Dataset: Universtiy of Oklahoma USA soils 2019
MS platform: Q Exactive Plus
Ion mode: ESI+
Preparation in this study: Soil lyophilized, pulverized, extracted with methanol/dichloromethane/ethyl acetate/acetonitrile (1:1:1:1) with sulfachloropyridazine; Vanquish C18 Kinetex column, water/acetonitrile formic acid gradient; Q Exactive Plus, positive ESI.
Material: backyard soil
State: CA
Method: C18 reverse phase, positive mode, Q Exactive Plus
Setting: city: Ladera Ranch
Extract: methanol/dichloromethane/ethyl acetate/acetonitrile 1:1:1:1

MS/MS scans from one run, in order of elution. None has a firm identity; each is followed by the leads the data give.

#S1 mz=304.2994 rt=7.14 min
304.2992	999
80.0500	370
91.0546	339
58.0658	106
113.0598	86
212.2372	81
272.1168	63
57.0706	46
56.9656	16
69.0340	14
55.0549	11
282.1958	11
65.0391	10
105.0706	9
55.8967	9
Tentatively Benzododecinium, CCCCCCCCCCCC[N+](C)(C)Cc1ccccc1 or a related isomer (C21H38N, [M]+). Confidence 0.68.
Annotated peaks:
- 304.2992 = C21H38N+ (precursor)
- 212.2372 = C14H30N+ loss of C7H8
- 91.0546 = C7H7+
- 80.0500 = C5H6N+
- 58.0658 = C3H8N+
- 57.0706 = C4H9+
Chance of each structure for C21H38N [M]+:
- Benzododecinium, CCCCCCCCCCCC[N+](C)(C)Cc1ccccc1 (0.68)
- Cetylpyridinium, CCCCCCCCCCCCCCCC[n+]1ccccc1 (0.06)
- something else (0.26)

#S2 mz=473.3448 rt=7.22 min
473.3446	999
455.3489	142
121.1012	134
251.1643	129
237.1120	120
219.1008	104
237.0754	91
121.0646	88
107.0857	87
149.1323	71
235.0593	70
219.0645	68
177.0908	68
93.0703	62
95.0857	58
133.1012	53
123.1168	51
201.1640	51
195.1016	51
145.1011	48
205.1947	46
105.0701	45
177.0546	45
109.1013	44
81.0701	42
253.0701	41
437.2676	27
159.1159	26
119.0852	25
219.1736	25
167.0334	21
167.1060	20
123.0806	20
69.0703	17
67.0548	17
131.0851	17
Fragments with one fitting formula: 149.1323 C11H17+, 145.1011 C11H13+, 133.1012 C10H13+, 131.0851 C10H11+, 123.1168 C9H15+, 123.0806 C8H11O+, 121.1012 C9H13+, 119.0852 C9H11+, 109.1013 C8H13+, 107.0857 C8H11+, 105.0701 C8H9+, 95.0857 C7H11+, 93.0703 C7H9+, 81.0701 C6H9+, 69.0703 C5H9+, 67.0548 C5H7+. Formula: undetermined. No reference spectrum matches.

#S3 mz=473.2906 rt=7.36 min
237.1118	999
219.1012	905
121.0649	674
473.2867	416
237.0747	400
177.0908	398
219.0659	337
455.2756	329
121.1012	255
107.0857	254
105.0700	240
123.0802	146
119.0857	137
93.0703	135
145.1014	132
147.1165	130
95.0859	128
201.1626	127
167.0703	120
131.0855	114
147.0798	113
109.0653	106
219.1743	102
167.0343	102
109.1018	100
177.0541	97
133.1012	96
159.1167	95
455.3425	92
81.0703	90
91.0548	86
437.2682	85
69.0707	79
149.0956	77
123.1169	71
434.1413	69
Tentative composition C28H41O6+. Confidence 0.78.
Annotated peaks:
- 473.2867 = C28H41O6+ (precursor)
- 437.2682 = C28H37O4+ loss of 2 H2O
- 237.1118 = C13H17O4+
- 219.1743 = C15H23O+
- 219.1012 = C13H15O3+
- 219.0659 = C12H11O4+
- 177.0908 = C11H13O2+
- 177.0541 = C10H9O3+
- 167.0703 = C9H11O3+
- 167.0343 = C8H7O4+
- 159.1167 = C12H15+
- 149.0956 = C10H13O+
- 147.1165 = C11H15+
- 147.0798 = C10H11O+
- 145.1014 = C11H13+
- 133.1012 = C10H13+
- 131.0855 = C10H11+
- 123.1169 = C9H15+
- 123.0802 = C8H11O+
- 121.1012 = C9H13+
- 121.0649 = C8H9O+
- 119.0857 = C9H11+
- 109.1018 = C8H13+
- 109.0653 = C7H9O+
- 107.0857 = C8H11+
- 105.0700 = C8H9+
- 95.0859 = C7H11+
- 93.0703 = C7H9+
- 91.0548 = C7H7+
- 81.0703 = C6H9+
- 69.0707 = C5H9+

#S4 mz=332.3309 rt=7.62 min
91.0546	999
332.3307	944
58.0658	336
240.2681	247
Likely Benzyl-dimethyl-tetradecylammonium, CCCCCCCCCCCCCC[N+](C)(C)Cc1ccccc1 or a close isomer (C23H42N, [M]+). Class: Benzene and substituted derivatives. Confidence 0.80.
Annotated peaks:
- 332.3307 = C23H42N+ (precursor)
- 240.2681 = C16H34N+ loss of C7H8
- 91.0546 = C7H7+
- 58.0658 = C3H8N+
Chance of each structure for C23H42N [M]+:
- Benzyl-dimethyl-tetradecylammonium, CCCCCCCCCCCCCC[N+](C)(C)Cc1ccccc1 (0.80)
- something else (0.20)

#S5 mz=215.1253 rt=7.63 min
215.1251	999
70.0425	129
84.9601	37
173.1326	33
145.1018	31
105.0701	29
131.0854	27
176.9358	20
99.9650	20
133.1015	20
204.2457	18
Formula: undetermined. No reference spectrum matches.

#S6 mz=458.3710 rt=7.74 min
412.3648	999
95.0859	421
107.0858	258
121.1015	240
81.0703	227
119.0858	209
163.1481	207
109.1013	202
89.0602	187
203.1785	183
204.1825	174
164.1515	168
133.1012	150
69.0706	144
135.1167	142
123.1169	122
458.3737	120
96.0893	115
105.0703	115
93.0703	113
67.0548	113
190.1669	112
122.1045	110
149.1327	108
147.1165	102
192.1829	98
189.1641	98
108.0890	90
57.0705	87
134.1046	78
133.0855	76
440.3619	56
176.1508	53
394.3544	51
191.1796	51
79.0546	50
Likely formula C30H48O3 ([M+H]+, ion C30H49O3+). The selected precursor is its M+1 isotope peak. Confidence 0.93.

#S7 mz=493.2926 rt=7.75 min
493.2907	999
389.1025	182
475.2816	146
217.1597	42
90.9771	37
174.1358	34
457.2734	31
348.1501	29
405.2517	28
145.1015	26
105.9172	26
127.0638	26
Precursor loses H2O to 475.2816, 2 H2O to 457.2734. Fragments with one fitting formula: 145.1015 C11H13+. Formula: undetermined. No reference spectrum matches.

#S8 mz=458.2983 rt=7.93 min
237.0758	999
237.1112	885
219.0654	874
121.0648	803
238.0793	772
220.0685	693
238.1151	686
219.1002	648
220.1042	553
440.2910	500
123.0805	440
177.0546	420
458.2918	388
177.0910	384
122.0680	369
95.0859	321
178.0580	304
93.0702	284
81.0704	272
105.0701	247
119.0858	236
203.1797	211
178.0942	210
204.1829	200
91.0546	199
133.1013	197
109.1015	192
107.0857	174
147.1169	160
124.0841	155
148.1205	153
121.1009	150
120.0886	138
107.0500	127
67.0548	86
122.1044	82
Composition C28H41O5+; not identified further. The selected precursor is its M+1 isotope peak. Confidence 0.92.

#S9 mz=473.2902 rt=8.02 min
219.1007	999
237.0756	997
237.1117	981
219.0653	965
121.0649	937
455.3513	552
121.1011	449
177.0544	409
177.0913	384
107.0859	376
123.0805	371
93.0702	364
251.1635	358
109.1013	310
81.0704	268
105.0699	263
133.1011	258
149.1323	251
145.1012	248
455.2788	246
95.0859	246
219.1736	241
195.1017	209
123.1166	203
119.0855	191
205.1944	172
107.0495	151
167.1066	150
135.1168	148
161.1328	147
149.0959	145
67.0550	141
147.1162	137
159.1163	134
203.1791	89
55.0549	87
Tentative composition C28H41O6+. Confidence 0.78.
Annotated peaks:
- 455.2788 = C28H39O5+ loss of H2O
- 251.1635 = C15H23O3+
- 237.1117 = C13H17O4+
- 237.0756 = C12H13O5+
- 219.0653 = C12H11O4+
- 203.1791 = C15H23+
- 195.1017 = C11H15O3+
- 177.0913 = C11H13O2+
- 177.0544 = C10H9O3+
- 167.1066 = C10H15O2+
- 161.1328 = C12H17+
- 159.1163 = C12H15+
- 149.1323 = C11H17+
- 149.0959 = C10H13O+
- 147.1162 = C11H15+
- 145.1012 = C11H13+
- 135.1168 = C10H15+
- 133.1011 = C10H13+
- 123.1166 = C9H15+
- 123.0805 = C8H11O+
- 121.1011 = C9H13+
- 121.0649 = C8H9O+
- 119.0855 = C9H11+
- 109.1013 = C8H13+
- 107.0859 = C8H11+
- 107.0495 = C7H7O+
- 105.0699 = C8H9+
- 95.0859 = C7H11+
- 93.0702 = C7H9+
- 81.0704 = C6H9+
- 67.0550 = C5H7+
- 55.0549 = C4H7+

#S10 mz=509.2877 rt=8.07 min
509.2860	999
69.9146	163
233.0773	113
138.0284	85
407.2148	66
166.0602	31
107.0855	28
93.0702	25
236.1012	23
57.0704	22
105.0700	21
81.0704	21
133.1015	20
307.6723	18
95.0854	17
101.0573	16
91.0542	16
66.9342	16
Tentative composition C29H42NaO6+.

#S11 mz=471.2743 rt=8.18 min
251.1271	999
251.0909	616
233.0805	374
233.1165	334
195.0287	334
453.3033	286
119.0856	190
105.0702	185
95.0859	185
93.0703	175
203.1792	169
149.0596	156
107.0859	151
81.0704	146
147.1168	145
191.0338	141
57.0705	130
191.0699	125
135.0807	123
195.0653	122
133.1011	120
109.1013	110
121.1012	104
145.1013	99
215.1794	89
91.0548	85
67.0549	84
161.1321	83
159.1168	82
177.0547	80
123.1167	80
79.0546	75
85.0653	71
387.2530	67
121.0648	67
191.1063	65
Likely formula C28H38O6 ([M+H]+, ion C28H39O6+). Confidence 0.77.
Annotated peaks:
- 387.2530 = C24H35O4+ loss of C4H4O2
- 251.1271 = C14H19O4+
- 251.0909 = C13H15O5+
- 233.1165 = C14H17O3+
- 233.0805 = C13H13O4+
- 215.1794 = C16H23+
- 203.1792 = C15H23+
- 195.0653 = C10H11O4+
- 195.0287 = C9H7O5+
- 191.1063 = C12H15O2+
- 191.0699 = C11H11O3+
- 191.0338 = C10H7O4+
- 177.0547 = C10H9O3+
- 161.1321 = C12H17+
- 159.1168 = C12H15+
- 149.0596 = C9H9O2+
- 147.1168 = C11H15+
- 145.1013 = C11H13+
- 135.0807 = C9H11O+
- 133.1011 = C10H13+
- 123.1167 = C9H15+
- 121.1012 = C9H13+
- 121.0648 = C8H9O+
- 119.0856 = C9H11+
- 109.1013 = C8H13+
- 107.0859 = C8H11+
- 105.0702 = C8H9+
- 95.0859 = C7H11+
- 93.0703 = C7H9+
- 91.0548 = C7H7+
- 85.0653 = C5H9O+
- 81.0704 = C6H9+
- 79.0546 = C6H7+
- 67.0549 = C5H7+
- 57.0705 = C4H9+

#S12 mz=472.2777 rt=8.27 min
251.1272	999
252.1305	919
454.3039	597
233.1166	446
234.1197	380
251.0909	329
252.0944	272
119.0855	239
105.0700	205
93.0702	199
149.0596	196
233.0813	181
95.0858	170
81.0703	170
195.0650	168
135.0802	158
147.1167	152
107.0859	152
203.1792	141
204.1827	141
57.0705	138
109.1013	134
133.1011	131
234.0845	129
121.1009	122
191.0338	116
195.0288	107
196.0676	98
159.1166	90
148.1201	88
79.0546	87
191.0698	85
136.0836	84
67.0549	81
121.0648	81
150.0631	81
Composition C28H39O6+; not identified further. The selected precursor is its M+1 isotope peak. Confidence 0.98.

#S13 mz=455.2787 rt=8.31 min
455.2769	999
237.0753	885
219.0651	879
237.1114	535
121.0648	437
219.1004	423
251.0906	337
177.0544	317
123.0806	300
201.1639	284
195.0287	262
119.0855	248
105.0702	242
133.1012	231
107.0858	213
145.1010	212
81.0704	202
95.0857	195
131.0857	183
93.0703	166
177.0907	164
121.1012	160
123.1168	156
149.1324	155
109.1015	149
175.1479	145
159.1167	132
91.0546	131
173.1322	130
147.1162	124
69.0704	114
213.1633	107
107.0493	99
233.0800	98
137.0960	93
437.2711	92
Fragments with one fitting formula: 173.1322 C13H17+, 159.1167 C12H15+, 149.1324 C11H17+, 145.1010 C11H13+, 133.1012 C10H13+, 131.0857 C10H11+, 123.1168 C9H15+, 123.0806 C8H11O+, 121.1012 C9H13+, 119.0855 C9H11+, 109.1015 C8H13+, 107.0858 C8H11+, 107.0493 C7H7O+, 105.0702 C8H9+, 95.0857 C7H11+, 93.0703 C7H9+, 91.0546 C7H7+, 81.0704 C6H9+, 69.0704 C5H9+. Formula: undetermined. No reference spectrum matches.

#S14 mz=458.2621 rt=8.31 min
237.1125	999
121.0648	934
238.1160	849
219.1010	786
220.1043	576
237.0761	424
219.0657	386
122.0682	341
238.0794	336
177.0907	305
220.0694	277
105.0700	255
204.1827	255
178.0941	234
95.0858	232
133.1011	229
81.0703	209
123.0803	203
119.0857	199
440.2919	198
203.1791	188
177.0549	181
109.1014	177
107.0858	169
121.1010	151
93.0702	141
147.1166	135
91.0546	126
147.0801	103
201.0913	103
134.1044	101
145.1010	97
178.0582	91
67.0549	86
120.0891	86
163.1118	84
Fragments with one fitting formula: 147.1166 C11H15+, 145.1010 C11H13+, 133.1011 C10H13+, 121.1010 C9H13+, 121.0648 C8H9O+, 119.0857 C9H11+, 109.1014 C8H13+, 107.0858 C8H11+, 105.0700 C8H9+, 95.0858 C7H11+, 93.0702 C7H9+, 91.0546 C7H7+, 81.0703 C6H9+, 67.0549 C5H7+. Formula: undetermined. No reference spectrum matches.

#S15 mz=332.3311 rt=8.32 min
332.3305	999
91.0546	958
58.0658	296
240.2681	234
Likely Benzyl-dimethyl-tetradecylammonium, CCCCCCCCCCCCCC[N+](C)(C)Cc1ccccc1 or a close isomer (C23H42N, [M]+). Class: Benzene and substituted derivatives. Confidence 0.80.
Annotated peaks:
- 332.3305 = C23H42N+ (precursor)
- 240.2681 = C16H34N+ loss of C7H8
- 91.0546 = C7H7+
- 58.0658 = C3H8N+
Chance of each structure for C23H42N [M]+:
- Benzyl-dimethyl-tetradecylammonium, CCCCCCCCCCCCCC[N+](C)(C)Cc1ccccc1 (0.80)
- something else (0.20)

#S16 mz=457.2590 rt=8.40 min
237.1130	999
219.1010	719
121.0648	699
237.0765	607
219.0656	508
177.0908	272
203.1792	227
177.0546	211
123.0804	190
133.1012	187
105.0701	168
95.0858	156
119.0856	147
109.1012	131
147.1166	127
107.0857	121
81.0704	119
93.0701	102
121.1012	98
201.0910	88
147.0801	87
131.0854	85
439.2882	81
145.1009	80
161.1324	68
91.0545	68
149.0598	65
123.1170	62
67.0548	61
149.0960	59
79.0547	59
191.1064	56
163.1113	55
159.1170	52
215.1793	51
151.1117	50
Candidate ion formulas, none certain: C27H37O6+ (100% of fragment height). Under C27H37O6+: fragment formulas: 237.1130 C13H17O4+, 237.0765 C12H13O5+, 219.1010 C13H15O3+, 219.0656 C12H11O4+, 215.1793 C16H23+, 203.1792 C15H23+, 201.0910 C13H13O2+, 191.1064 C12H15O2+, 177.0908 C11H13O2+, 177.0546 C10H9O3+, 163.1113 C11H15O+, 161.1324 C12H17+, 159.1170 C12H15+, 151.1117 C10H15O+, 149.0960 C10H13O+, 149.0598 C9H9O2+, 147.1166 C11H15+, 147.0801 C10H11O+, 145.1009 C11H13+, 133.1012 C10H13+, 131.0854 C10H11+, 123.1170 C9H15+, 123.0804 C8H11O+, 121.1012 C9H13+, 121.0648 C8H9O+, 119.0856 C9H11+, 109.1012 C8H13+, 107.0857 C8H11+, 105.0701 C8H9+, 95.0858 C7H11+, 93.0701 C7H9+, 91.0545 C7H7+, 81.0704 C6H9+, 79.0547 C6H7+, 67.0548 C5H7+. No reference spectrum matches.
